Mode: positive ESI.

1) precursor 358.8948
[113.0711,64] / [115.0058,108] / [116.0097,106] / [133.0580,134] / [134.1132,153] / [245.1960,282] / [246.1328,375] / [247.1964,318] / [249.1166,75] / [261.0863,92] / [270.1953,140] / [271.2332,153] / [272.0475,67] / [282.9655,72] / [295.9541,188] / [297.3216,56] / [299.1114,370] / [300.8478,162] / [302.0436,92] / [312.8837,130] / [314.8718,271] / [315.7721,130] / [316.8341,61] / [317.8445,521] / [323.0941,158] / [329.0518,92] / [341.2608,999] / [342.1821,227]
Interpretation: Reads as inorganic or metal-containing ion. This scan alone may not settle the call. (p = 0.78). Retention time: 2.2 min.

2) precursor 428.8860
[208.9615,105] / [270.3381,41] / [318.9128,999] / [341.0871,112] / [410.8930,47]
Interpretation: Reads as inorganic or metal-containing ion. This scan alone may not settle the call. (p = 0.78). Retention time: 2.3 min.

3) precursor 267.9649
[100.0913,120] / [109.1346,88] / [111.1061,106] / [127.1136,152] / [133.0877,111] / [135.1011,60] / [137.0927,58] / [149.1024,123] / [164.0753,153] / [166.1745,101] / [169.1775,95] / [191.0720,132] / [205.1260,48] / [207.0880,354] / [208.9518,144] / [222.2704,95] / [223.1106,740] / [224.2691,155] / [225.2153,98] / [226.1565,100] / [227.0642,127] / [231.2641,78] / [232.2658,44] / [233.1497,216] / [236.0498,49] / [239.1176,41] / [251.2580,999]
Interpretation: Reads as inorganic or metal-containing ion. This scan alone may not settle the call. (p = 0.78). Retention time: 2.4 min.

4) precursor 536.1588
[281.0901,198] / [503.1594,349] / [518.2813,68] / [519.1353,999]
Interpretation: Reads as siloxane background ion. This scan alone may not settle the call. (p = 0.93). Retention time: 2.6 min.

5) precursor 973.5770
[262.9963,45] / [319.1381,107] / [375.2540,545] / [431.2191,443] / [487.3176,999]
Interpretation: Ion formula probably C54H82N2NaO12+. (p = 0.71). Retention time: 2.7 min.
Peak formulas, by exact mass: 375.2540 = C23H35O4+

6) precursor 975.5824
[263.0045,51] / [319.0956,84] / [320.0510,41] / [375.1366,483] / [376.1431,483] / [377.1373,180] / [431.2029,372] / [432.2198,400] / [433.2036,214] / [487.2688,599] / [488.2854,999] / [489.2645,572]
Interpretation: Ion formula probably C54H82N2NaO12+. What was isolated is the M+2 isotope of that ion. (p = 0.57). Retention time: 2.8 min.

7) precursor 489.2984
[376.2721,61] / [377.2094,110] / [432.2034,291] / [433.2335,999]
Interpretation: Tentative formulas, best first: C25H46O7P+ 0.23. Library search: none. Retention time: 2.8 min.

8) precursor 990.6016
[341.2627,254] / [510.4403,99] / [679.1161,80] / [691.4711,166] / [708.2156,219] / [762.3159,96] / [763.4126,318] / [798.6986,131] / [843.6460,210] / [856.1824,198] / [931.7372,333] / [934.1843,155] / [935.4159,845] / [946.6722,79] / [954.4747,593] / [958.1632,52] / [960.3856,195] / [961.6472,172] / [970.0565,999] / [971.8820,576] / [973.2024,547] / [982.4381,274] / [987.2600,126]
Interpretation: Ion formula probably C54H85N3NaO12+. This ion alone may not settle the call. Much of the strong signal is not assigned to this ion. Retention time: 2.8 min.

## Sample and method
Organism: Homo sapiens
Acquired on: LTQ Orbitrap Velos
Run details: time: 0 h; material: cultured lung cells, lipid extract; treatment: pandemic H1N1 influenza virus (Cal04); extract: MPLEx chloroform/methanol, organic phase (lipids); strain: Calu-3; method: lipidomics LC-MS/MS, positive mode, C18 column, LTQ Orbitrap Velos
Study: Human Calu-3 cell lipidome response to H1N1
Keywords: omics, lipidomics, H7N9
